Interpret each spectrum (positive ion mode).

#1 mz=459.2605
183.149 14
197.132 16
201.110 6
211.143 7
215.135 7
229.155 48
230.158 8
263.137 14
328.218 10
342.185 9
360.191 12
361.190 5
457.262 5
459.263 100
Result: Tentative composition C21H39N4O5S+. Estimated probability 0.56. Observed at 2.8 min.
Fragment ions: m/z 459.263 C21H39N4O5S+ (precursor); m/z 360.191 C16H30N3O4S+; m/z 342.185 C16H28N3O3S+; m/z 229.155 C11H21N2O3+; m/z 211.143 C11H19N2O2+; m/z 197.132 C15H17+; m/z 183.149 C10H19N2O+

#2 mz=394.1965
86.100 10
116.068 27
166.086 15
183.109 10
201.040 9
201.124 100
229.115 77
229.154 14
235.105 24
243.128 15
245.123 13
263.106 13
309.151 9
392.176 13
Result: Likely formula C19H27N3O6 ([M+H]+, ion C19H28N3O6+). This scan alone may not settle the call. Estimated probability 0.74. Observed at 2.8 min.
Candidates for C19H27N3O6 [M+H]+, with the chance of each: Asp-Leu-Phe, CC(C)CC(NC(=O)C(N)CC(=O)O)C(=O)NC(Cc1ccccc1)C(=O)O (0.07); Glu-Val-Phe, CC(C)C(NC(=O)C(N)CCC(=O)O)C(=O)NC(Cc1ccccc1)C(=O)O (0.07); Asp-Ile-Phe, CCC(C)C(NC(=O)C(N)CC(=O)O)C(=O)NC(Cc1ccccc1)C(=O)O (0.05); none of these (0.81)
Fragment ions: m/z 263.106 C18H15O2+; m/z 229.154 C11H21N2O3+; m/z 201.124 C9H17N2O3+; m/z 201.040 C8H9O6+; m/z 166.086 C9H12NO2+

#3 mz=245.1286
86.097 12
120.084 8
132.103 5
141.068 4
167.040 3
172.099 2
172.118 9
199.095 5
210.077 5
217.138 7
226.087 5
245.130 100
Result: Tentatively cyclo(L-Phe-D-Pro), O=C1NC(Cc2ccccc2)C(=O)N2CCCC12 or a related isomer (C14H16N2O2, [M+H]+). Observed at 2.9 min.

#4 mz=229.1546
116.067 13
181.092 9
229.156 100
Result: Tentative composition C11H21N2O3+. Possibly formed in the source. Observed at 3.0 min.

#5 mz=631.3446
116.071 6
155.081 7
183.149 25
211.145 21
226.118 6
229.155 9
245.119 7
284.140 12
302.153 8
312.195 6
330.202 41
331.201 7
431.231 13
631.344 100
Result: Likely formula C31H46N6O8 ([M+H]+, ion C31H47N6O8+). Estimated probability 0.87. Observed at 3.0 min.
Fragment ions: m/z 631.344 C31H47N6O8+ (precursor); m/z 431.231 C22H31N4O5+; m/z 229.155 C11H21N2O3+; m/z 226.118 C10H16N3O3+; m/z 211.145 C11H19N2O2+; m/z 183.149 C10H19N2O+; m/z 155.081 C7H11N2O2+; m/z 116.071 C5H10NO2+

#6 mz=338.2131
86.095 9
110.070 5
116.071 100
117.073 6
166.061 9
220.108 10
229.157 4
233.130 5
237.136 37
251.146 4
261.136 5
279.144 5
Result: Low-mass fragments fit 116.071 C5H10NO2+, 86.095 C5H12N+. Formula: undetermined. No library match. Observed at 3.0 min.

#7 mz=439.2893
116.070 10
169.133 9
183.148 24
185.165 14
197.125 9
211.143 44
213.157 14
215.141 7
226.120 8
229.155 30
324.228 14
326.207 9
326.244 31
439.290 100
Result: Likely formula C22H38N4O5 ([M+H]+, ion C22H39N4O5+). This scan alone may not settle the call. Estimated probability 0.93. Observed at 3.0 min.
Candidates for C22H38N4O5 [M+H]+, with the chance of each: CCC(C)C(N)C(=O)N1CCCC1C(=O)NC(CC(C)C)C(=O)N1CCCC1C(=O)O (in silico) (0.06); CC(C)CC(N)C(=O)N1CCCC1C(=O)NC(CC(C)C)C(=O)N1CCCC1C(=O)O (in silico) (0.06); CCC(C)C(NC(=O)C1CCCN1C(=O)C(N)CC(C)C)C(=O)N1CCCC1C(=O)O (in silico) (0.04); none of these (0.84)
Fragment ions: m/z 439.290 C22H39N4O5+ (precursor); m/z 326.244 C17H32N3O3+; m/z 326.207 C16H28N3O4+; m/z 324.228 C17H30N3O3+; m/z 229.155 C11H21N2O3+; m/z 213.157 C11H21N2O2+; m/z 211.143 C11H19N2O2+; m/z 197.125 C5H17N4O4+; m/z 185.165 C10H21N2O+; m/z 183.148 C10H19N2O+; m/z 169.133 C9H17N2O+; m/z 116.070 C5H10NO2+

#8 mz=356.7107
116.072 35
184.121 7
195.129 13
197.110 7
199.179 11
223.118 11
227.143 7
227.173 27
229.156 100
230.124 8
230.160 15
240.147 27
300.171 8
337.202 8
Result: Low-mass fragments fit 116.072 C5H10NO2+. Formula: undetermined. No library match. Observed at 3.1 min.

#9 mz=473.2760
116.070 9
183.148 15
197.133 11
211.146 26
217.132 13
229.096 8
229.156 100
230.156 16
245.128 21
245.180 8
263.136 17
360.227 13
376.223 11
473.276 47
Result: Likely formula C25H36N4O5 ([M+H]+, ion C25H37N4O5+). This scan alone may not settle the call. Estimated probability 0.92. Observed at 3.1 min.
Candidates for C25H36N4O5 [M+H]+, with the chance of each: CCC(C)C(NC(=O)C1CCCN1C(=O)C(Cc1ccccc1)NC(=O)C1CCCN1)C(=O)O (in silico) (0.17); CC(C)CC(NC(=O)C1CCCN1C(=O)C(Cc1ccccc1)NC(=O)C1CCCN1)C(=O)O (in silico) (0.03); none of these (0.80)
Fragment ions: m/z 473.276 C25H37N4O5+ (precursor); m/z 376.223 C20H30N3O4+; m/z 360.227 C20H30N3O3+; m/z 245.128 C14H17N2O2+; m/z 230.156 C15H20NO+; m/z 229.096 C13H13N2O2+; m/z 217.132 C13H17N2O+; m/z 211.146 C16H19+; m/z 197.133 C15H17+; m/z 183.148 C10H19N2O+; m/z 116.070 C5H10NO2+

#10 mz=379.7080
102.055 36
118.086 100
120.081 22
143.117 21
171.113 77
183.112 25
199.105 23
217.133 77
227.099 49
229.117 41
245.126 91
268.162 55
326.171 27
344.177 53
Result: Low-mass fragments fit 118.086 C5H12NO2+, 102.055 C4H8NO2+. Formula: undetermined. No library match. Observed at 3.2 min.

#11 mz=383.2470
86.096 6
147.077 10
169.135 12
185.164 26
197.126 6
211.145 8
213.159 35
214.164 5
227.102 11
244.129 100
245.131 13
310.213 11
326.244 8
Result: Low-mass fragments fit 169.135 C9H17N2O+, 86.096 C5H12N+. Formula: undetermined. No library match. Observed at 3.2 min.

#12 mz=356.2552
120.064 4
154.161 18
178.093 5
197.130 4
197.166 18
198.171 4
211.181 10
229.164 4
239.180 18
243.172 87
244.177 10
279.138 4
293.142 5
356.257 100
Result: Likely formula C18H33N3O4 ([M+H]+, ion C18H34N3O4+). This scan alone may not settle the call. Estimated probability 0.74. Observed at 3.3 min.
Fragment ions: m/z 356.257 C18H34N3O4+ (precursor); m/z 211.181 C12H23N2O+; m/z 197.166 C11H21N2O+; m/z 197.130 C10H17N2O2+; m/z 120.064 C4H10NO3+

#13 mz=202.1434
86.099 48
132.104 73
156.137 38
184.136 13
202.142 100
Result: Composition C10H20NO3+; not identified further. This scan alone may not settle the call. Observed at 3.3 min.

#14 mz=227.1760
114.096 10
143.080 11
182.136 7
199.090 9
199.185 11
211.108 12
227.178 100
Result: Tentative composition C12H23N2O2+. This scan alone may not settle the call. Observed at 3.4 min.

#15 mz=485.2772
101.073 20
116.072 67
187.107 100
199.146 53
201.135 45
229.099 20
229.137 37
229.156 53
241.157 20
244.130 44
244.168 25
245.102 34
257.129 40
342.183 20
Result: Tentative composition C26H37N4O5+. This scan alone may not settle the call. Estimated probability 0.65. Observed at 3.4 min.
Fragment ions: m/z 257.129 C15H17N2O2+; m/z 245.102 C12H13N4O2+; m/z 244.168 C16H22NO+; m/z 244.130 C10H18N3O4+; m/z 201.135 C8H17N4O2+; m/z 187.107 C8H15N2O3+

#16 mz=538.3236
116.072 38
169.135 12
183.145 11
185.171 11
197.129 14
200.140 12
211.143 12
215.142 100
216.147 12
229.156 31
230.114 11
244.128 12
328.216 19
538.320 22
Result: Low-mass fragments fit 169.135 C9H17N2O+, 116.072 C5H10NO2+. Formula: undetermined. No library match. Observed at 3.4 min.

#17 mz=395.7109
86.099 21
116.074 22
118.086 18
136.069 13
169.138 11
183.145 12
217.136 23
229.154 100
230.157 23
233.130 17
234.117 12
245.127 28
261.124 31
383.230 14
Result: Low-mass fragments fit 118.086 C5H12NO2+. Formula: undetermined. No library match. Observed at 3.4 min.

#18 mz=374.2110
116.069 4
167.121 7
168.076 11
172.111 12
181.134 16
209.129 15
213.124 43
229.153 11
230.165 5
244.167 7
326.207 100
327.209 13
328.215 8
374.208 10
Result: Mass differences fit CH4S to 326.207. Tentative formulas, best first: C17H32N3O4S+, score 0.08. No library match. Observed at 3.4 min.

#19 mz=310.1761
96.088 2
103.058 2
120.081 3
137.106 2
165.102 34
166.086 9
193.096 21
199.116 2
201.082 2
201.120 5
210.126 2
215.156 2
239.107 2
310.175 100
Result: Tentative composition C15H24N3O4+. Estimated probability 0.57. Observed at 3.4 min.
Fragment ions: m/z 310.175 C15H24N3O4+ (precursor); m/z 215.156 C14H19N2+; m/z 193.096 C10H13N2O2+; m/z 166.086 C9H12NO2+; m/z 165.102 C9H13N2O+; m/z 137.106 C8H13N2+; m/z 120.081 C8H10N+

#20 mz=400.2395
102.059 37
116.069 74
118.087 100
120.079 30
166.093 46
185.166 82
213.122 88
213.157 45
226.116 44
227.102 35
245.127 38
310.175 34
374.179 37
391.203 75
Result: Low-mass fragments fit 118.087 C5H12NO2+, 116.069 C5H10NO2+. Formula: undetermined. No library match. Observed at 3.4 min.

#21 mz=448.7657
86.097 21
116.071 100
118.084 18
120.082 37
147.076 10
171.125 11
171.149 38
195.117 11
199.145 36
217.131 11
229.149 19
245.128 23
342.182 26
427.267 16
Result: Low-mass fragments fit 118.084 C5H12NO2+, 116.071 C5H10NO2+, 86.097 C5H12N+. Possible markers: 86.097 (leucine or isoleucine immonium). Formula: undetermined. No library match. Observed at 3.4 min.

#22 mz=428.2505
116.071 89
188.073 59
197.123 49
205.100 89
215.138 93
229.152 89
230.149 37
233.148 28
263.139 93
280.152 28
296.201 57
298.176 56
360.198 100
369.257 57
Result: Low-mass fragments fit 116.071 C5H10NO2+. Formula: undetermined. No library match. Observed at 3.4 min.

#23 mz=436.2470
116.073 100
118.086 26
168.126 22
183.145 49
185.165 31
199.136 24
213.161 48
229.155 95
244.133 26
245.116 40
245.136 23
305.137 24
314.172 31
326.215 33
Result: Low-mass fragments fit 118.086 C5H12NO2+. Formula: undetermined. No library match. Observed at 3.5 min.

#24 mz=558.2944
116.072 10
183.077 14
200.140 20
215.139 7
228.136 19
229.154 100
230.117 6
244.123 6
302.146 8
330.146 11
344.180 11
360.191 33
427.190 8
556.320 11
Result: Likely formula C28H39N5O7 ([M+H]+, ion C28H40N5O7+). Estimated probability 0.70. Observed at 3.6 min.
Candidates for C28H39N5O7 [M+H]+, with the chance of each: CCC(C)C(NC(=O)C1CCCN1C(=O)C(Cc1ccccc1)NC(=O)C(C)NC(=O)C1CCC(=O)N1)C(=O)O (in silico) (0.10); CC(C)CC(NC(=O)C1CCCN1C(=O)C(Cc1ccccc1)NC(=O)C(C)NC(=O)C1CCC(=O)N1)C(=O)O (in silico) (0.05); none of these (0.85)
Fragment ions: m/z 344.180 C15H26N3O6+; m/z 330.146 C17H20N3O4+; m/z 244.123 C5H18N5O6+; m/z 230.117 C14H16NO2+; m/z 229.154 C11H21N2O3+; m/z 215.139 C10H19N2O3+; m/z 200.140 C9H18N3O2+; m/z 183.077 C8H11N2O3+; m/z 116.072 C5H10NO2+

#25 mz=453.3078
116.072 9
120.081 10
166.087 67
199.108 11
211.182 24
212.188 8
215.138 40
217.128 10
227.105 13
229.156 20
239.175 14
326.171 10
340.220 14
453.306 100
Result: Low-mass fragments fit 116.072 C5H10NO2+. Formula: undetermined. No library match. Observed at 3.6 min.

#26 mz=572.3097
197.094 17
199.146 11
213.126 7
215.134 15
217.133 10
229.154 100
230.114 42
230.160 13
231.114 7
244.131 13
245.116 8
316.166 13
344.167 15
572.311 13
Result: Formula: undetermined. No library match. Observed at 3.6 min.

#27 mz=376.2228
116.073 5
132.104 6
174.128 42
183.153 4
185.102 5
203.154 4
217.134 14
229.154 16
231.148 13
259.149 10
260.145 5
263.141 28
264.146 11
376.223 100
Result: Tentative composition C20H30N3O4+. This scan alone may not settle the call. Estimated probability 0.86. Observed at 3.6 min.
Fragment ions: m/z 376.223 C20H30N3O4+ (precursor); m/z 260.145 C19H18N+; m/z 231.148 C14H19N2O+; m/z 229.154 C11H21N2O3+; m/z 217.134 C13H17N2O+; m/z 203.154 C13H19N2+; m/z 174.128 C12H16N+

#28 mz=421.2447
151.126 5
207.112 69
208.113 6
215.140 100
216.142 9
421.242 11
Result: Likely formula C21H32N4O5 ([M+H]+, ion C21H33N4O5+). Class: Carboxylic acids and derivatives. Estimated probability 0.82. Observed at 3.7 min.
Fragment ions: m/z 421.242 C21H33N4O5+ (precursor); m/z 215.140 C10H19N2O3+; m/z 207.112 C11H15N2O2+

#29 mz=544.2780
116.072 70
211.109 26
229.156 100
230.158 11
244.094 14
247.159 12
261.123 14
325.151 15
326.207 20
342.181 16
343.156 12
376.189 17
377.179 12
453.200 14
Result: Low-mass fragments fit 116.072 C5H10NO2+. Formula: undetermined. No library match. Observed at 3.7 min.

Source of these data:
Organism or sample type: Staphylococcus epidermidis
Acquired on: maXis
Preparation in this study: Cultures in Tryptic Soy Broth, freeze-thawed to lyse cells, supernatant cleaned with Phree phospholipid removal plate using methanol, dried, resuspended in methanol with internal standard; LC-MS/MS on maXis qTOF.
Run details: setting: healthy human skin isolate; medium: Tryptic Soy Broth; extract: methanol; material: bacterial culture supernatant extract
Project: Staphylococcus healthy skin isolates
